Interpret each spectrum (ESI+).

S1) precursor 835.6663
835.6630 (9999) "precursor"
776.5934 (1631) "C44H84NNaO6P+ (loss of C3H9N)"
652.5999 (1092)
800.6429 (336)
536.3964 (162)
578.5294 (89)
745.6314 (86)
818.6120 (66)
612.6038 (58)
Assignment: Likely formula C47H93N2O6P ([M+Na]+, ion C47H93N2NaO6P+). Retention 7.6 min.

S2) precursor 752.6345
717.6007 (9999) "C45H81O6+ (loss of H2O + NH3)"
479.3712 (5485) "C29H51O5+"
575.5004 (4343) "C37H67O4+"
735.6097 (3924) "C45H83O7+ (loss of NH3)"
455.3705 (2577) "C27H51O5+"
453.3570 (2478) "C27H49O5+"
577.5165 (2456) "C37H69O4+"
481.3894 (1587) "C29H53O5+"
313.2728 (1346) "C19H37O3+"
549.4841 (1270) "C35H65O4+"
337.2728 (823) "C21H37O3+"
465.3907 (799) "C29H53O4+"
576.5095 (777)
481.3490 (729)
479.3339 (655)
311.2606 (621) "C19H35O3+"
439.3747 (604)
591.4996 (535) "C37H67O5+"
339.2910 (520) "C21H39O3+"
507.3577 (486)
478.3257 (472)
361.2756 (386)
Assignment: Best ion formula, uncertain: C45H86NO7+. Retention 7.7 min.

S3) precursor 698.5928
698.5939 (9999) "precursor"
425.3280 (4956) "C25H45O5+"
453.3586 (3383) "C27H49O5+"
523.4705 (3230) "C33H63O4+"
577.5170 (1780) "C37H69O4+"
313.2763 (460) "C19H37O3+"
549.4882 (240) "C35H65O4+"
579.5280 (234)
565.5023 (231) "C39H65O2+"
521.4515 (222)
663.5406 (208)
681.5495 (169)
663.5712 (167)
Assignment: Best ion formula, uncertain: C41H80NO7+. Retention 7.7 min.

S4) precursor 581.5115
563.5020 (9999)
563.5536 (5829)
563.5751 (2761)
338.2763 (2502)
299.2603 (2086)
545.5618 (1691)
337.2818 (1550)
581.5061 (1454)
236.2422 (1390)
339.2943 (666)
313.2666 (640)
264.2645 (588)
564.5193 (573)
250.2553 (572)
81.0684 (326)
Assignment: The ion is C36H69O5+. A better scan would help confirm this. Retention 7.7 min.

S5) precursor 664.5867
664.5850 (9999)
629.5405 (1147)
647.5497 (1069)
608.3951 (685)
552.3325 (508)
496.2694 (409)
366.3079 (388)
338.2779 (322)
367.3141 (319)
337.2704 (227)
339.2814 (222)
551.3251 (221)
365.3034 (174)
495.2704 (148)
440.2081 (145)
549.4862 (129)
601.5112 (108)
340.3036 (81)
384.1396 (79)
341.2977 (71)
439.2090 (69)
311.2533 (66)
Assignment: Best ion formula, uncertain: C41H78NO5+. Retention 7.6 min.

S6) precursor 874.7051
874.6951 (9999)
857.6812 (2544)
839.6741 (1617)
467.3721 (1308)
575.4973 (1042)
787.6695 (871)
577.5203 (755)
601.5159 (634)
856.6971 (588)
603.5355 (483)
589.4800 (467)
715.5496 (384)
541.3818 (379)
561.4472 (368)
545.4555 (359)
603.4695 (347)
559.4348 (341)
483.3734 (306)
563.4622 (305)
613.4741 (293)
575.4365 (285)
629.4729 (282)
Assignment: Precursor loses NH3 to 857.6812, H2O to 856.6971, H2O + NH3 to 839.6741. No formula scored well. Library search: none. Retention 7.6 min.

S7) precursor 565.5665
565.5653 (9999) "precursor"
282.2813 (3474) "C18H36NO+"
310.3124 (2531) "C20H40NO+"
309.3226 (1279)
327.3365 (1218) "C20H43N2O+"
299.3083 (1200) "C18H39N2O+"
281.2976 (1132) "C18H37N2+"
548.3881 (659)
548.4302 (165)
547.4291 (165)
416.3551 (144)
361.1967 (134)
193.0048 (130)
Assignment: [M+H]+ of C36H72N2O2; probably N-[2-(hexadecanoylamino)ethyl]octadecanamide, CCCCCCCCCCCCCCCCCC(=O)NCCNC(=O)CCCCCCCCCCCCCCC or a near isomer. Retention 7.6 min.
Structure candidates for C36H72N2O2 [M+H]+, most likely first: N-[2-(hexadecanoylamino)ethyl]octadecanamide, CCCCCCCCCCCCCCCCCC(=O)NCCNC(=O)CCCCCCCCCCCCCCC, p=0.72 | none of these, p=0.28

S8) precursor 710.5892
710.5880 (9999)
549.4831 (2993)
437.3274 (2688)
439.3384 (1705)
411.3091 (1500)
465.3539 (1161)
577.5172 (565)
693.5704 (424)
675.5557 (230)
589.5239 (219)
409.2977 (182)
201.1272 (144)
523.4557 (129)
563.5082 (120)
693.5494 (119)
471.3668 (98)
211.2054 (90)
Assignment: Best ion formula, uncertain: C42H80NO7+. Retention 7.6 min.

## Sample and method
Organism or sample type: Homo sapiens
Time: 7 days
Material: white adipose tissue
Dose: 1 uM
Method: positive ion mode
Project: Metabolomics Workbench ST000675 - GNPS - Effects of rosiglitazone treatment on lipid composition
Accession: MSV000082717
